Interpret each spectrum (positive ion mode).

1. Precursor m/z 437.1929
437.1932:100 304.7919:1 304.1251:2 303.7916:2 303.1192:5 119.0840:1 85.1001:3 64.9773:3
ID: Tentative composition C24H30NaO6+. A better scan would help confirm this. tR 1307 s.

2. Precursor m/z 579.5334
579.5325:100[precursor] 563.3629:1 462.3650:6 358.0684:3 297.2196:1 267.2634:1 240.2365:3 239.2420:1 151.1480:2[C11H19+] 137.1315:9[C10H17+] 123.1159:12[C9H15+] 111.1152:3 109.1014:11[C8H13+] 99.0797:3[C6H11O+] 97.1011:15[C7H13+] 96.0889:4 95.0843:7 86.1029:14 85.1017:13[C6H13+] 84.0892:9 81.0703:5[C6H9+] 71.0840:12 69.0693:5[C5H9+] 67.0534:9[C5H7+] 57.0698:14[C4H9+] 55.0538:5[C4H7+]
ID: Tentative composition C37H71O4+. Confidence 0.59. tR 1316 s.

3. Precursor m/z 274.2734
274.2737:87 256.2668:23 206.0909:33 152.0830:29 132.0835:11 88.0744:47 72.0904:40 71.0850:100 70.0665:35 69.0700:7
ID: The ion is C16H36NO2+. tR 1337 s.

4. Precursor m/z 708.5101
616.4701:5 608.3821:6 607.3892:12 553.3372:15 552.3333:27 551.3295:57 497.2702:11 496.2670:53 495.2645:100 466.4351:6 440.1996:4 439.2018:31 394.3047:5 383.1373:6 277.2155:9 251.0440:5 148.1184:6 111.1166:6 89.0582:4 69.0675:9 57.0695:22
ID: Small ions: 111.1166 C8H15+, 57.0695 C4H9+. tR 1346 s.

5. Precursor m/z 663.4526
663.4533:72[precursor] 609.3947:14 608.3930:33 607.3890:100[C38H56O4P+ (loss of C4H8)] 552.3306:26 551.3277:65[C34H48O4P+] 496.2688:7 495.2636:51 440.2005:4
ID: Likely formula C42H63O4P ([M+H]+, ion C42H64O4P+). A better scan would help confirm this. Confidence 0.73. tR 1377 s.
Candidates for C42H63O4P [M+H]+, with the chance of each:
- Tris(2,4-di-tert-butylphenyl)phosphate, CC(C)(C)c1ccc(OP(=O)(Oc2ccc(C(C)(C)C)cc2C(C)(C)C)Oc2ccc(C(C)(C)C)cc2C(C)(C)C)c(C(C)(C)C)c1: 15%
- something else: 85%

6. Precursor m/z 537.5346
537.5341:51[precursor] 519.5227:5[C34H67N2O+ (loss of H2O)] 310.3330:5 301.3099:6 300.3084:28 299.3048:88[C18H39N2O+] 283.2808:18 282.2780:100[C18H36NO+] 281.2942:72[C18H37N2+] 253.2641:5[C16H33N2+]
ID: Tentatively N-[2-(hexadecanoylamino)ethyl]hexadecanamide, CCCCCCCCCCCCCCCC(=O)NCCNC(=O)CCCCCCCCCCCCCCC or a related isomer (C34H68N2O2, [M+H]+). Confidence 0.66. tR 1378 s.
Candidates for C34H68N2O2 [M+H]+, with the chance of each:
- N-[2-(hexadecanoylamino)ethyl]hexadecanamide, CCCCCCCCCCCCCCCC(=O)NCCNC(=O)CCCCCCCCCCCCCCC: 66%
- something else: 34%

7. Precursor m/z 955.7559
955.7549:100[precursor] 896.8431:3 895.8439:1 881.8588:1 867.7994:1 849.8363:1 793.8129:1 658.5065:7 657.5050:23[C39H70NaO6+] 546.0378:1 544.4819:3 513.4547:1 356.0708:2 345.0049:1 321.2400:4[C18H34NaO3+] 279.1529:1 251.2344:3[C15H32NaO+] 191.1418:1 125.0559:1 107.0859:1[C8H11+] 105.0681:1 95.0441:2 85.1000:2 83.0474:3[C3H8NaO+] 81.0325:1[C5H5O+] 71.0871:1 69.0679:3 57.0691:3[C4H9+]
ID: Tentative composition C57H104NaO9+. tR 1380 s.

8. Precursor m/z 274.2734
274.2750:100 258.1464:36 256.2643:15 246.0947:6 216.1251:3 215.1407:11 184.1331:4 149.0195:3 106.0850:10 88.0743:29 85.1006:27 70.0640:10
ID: The ion is C16H36NO2+. tR 1409 s.

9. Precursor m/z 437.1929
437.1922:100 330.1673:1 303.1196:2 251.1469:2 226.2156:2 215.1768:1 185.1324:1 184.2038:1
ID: Tentative composition C24H30NaO6+. A better scan would help confirm this. tR 1413 s.

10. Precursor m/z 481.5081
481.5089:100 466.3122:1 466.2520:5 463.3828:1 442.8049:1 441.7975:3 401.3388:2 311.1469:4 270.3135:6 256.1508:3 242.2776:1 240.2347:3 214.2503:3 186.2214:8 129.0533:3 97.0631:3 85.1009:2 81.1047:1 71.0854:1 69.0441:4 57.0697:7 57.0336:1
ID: The ion is C31H65N2O+. A better scan would help confirm this. tR 1419 s.

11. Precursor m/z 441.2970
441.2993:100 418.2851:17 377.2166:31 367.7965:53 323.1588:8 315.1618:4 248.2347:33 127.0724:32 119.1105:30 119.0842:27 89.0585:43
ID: The ion is C26H42NaO4+. This ion alone may not settle the call. tR 1425 s.

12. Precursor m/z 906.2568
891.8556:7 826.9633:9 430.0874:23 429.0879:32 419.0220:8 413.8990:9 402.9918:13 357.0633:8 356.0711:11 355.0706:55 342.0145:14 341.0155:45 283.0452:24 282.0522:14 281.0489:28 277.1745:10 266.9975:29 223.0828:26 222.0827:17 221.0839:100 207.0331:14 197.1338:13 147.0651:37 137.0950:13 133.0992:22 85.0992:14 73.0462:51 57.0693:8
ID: Small ions: 147.0651 C6H11O4+, 57.0693 C4H9+. tR 1433 s.

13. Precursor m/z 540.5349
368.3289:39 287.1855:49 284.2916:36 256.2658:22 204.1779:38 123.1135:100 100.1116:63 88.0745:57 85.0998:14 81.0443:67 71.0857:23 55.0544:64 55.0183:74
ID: Small ions: 100.1116 C6H14N+, 81.0443 C4H5N2+, 71.0857 C5H11+, 55.0544 C4H7+. tR 1446 s.

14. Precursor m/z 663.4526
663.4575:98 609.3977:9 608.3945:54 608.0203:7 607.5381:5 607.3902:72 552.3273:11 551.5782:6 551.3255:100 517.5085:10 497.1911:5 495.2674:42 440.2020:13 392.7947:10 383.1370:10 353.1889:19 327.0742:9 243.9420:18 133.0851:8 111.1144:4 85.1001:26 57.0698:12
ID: Precursor loses C4H8 to 607.3902. Small ions: 57.0698 C4H9+. tR 1458 s.

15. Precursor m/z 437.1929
437.1932:100[precursor] 422.3023:1 379.1985:3 310.2448:1 307.3025:2 267.1165:3[C21H15+] 197.0809:4[C10H13O4+] 137.1323:2[C10H17+] 137.0201:1[C5H6NaO3+] 97.0996:2 57.0704:2[C4H9+]
ID: Tentative composition C24H30NaO6+. A better scan would help confirm this. Confidence 0.83. tR 1459 s.

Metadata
Organism or sample type: Tolypocladium inflatum
Instrument: 6545 Q-TOF LC/MS
Preparation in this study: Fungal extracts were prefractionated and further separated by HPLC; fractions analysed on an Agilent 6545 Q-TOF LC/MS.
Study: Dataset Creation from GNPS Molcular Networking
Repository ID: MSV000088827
